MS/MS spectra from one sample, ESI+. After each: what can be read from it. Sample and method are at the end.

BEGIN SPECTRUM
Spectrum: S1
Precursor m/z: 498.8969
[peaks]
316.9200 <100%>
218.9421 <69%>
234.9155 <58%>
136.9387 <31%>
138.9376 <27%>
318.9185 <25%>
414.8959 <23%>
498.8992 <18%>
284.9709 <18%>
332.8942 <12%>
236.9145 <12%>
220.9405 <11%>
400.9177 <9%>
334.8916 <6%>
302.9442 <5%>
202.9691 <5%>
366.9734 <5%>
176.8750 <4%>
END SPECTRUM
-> Likely inorganic or metal-containing ion. RT 26 s.

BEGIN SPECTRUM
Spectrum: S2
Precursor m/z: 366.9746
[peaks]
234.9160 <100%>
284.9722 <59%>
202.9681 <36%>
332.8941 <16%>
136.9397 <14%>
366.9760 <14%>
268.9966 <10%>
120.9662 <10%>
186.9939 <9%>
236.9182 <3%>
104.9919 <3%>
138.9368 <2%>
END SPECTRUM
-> Likely inorganic or metal-containing ion. RT 26 s.

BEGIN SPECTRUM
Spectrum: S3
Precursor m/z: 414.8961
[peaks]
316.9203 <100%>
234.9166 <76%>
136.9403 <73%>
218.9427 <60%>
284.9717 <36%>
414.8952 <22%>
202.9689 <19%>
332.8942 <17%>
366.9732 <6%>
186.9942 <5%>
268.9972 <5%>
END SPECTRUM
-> Likely inorganic or metal-containing ion. RT 26 s.

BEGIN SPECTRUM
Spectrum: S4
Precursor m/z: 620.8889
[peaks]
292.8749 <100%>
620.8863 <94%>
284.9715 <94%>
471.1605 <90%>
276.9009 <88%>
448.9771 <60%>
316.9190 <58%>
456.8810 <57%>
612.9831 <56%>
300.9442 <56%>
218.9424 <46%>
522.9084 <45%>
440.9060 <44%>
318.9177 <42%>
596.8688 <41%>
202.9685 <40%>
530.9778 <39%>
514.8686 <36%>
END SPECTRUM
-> Likely inorganic or metal-containing ion. RT 24 s.

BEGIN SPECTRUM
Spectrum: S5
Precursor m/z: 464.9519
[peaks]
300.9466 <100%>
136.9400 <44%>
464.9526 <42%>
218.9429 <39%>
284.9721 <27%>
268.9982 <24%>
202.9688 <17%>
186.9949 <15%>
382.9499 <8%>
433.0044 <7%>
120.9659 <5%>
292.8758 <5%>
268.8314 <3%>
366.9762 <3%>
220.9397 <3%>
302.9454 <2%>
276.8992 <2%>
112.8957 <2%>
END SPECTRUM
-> Likely inorganic or metal-containing ion. RT 23 s.

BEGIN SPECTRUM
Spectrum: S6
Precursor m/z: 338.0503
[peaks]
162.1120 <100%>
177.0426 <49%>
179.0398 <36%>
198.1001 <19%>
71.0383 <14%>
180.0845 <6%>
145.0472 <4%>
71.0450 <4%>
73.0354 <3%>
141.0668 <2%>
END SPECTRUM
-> Candidate ion formulas, none certain: C15H16NO4S2+ (61% of fragment height). RT 21 s.

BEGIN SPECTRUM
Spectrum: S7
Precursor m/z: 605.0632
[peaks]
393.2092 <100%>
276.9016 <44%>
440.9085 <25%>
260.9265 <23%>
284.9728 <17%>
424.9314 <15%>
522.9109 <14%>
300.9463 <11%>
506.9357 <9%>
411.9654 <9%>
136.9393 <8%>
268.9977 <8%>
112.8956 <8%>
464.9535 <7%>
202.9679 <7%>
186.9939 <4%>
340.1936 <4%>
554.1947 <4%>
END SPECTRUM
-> Likely inorganic or metal-containing ion. This scan alone may not settle the call. RT 22 s.

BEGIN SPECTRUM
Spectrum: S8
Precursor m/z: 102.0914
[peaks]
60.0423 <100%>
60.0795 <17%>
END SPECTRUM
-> Ion formula probably C5H12NO+. Much of the strong signal is not assigned to this ion. RT 5 s.

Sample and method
Species: Homo sapiens
This injection: material: plasma
Data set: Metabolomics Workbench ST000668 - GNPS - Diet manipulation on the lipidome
